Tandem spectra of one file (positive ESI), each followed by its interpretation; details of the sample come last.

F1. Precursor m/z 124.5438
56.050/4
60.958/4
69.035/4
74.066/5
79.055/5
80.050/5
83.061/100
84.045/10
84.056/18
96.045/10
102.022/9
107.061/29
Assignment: Unknown. It comes off at 4.7 min.

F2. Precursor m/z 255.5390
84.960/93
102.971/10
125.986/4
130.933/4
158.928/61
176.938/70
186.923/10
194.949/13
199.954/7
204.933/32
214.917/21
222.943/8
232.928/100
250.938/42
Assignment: Likely inorganic or metal-containing ion. It comes off at 4.7 min.

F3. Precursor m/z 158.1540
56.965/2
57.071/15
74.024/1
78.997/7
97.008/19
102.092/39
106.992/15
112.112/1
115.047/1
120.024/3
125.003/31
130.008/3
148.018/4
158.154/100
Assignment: C9H20NO+; most likely C9H19NO as [M+H]+. No structure assigned. It comes off at 4.8 min.

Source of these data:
Acquired on: Q Exactive Plus
Material: backyard soil
Setting: city: Gilbertsville
Method: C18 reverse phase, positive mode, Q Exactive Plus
State: PA
Extract: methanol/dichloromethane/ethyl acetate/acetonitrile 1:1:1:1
Project: Universtiy of Oklahoma USA soils 2019
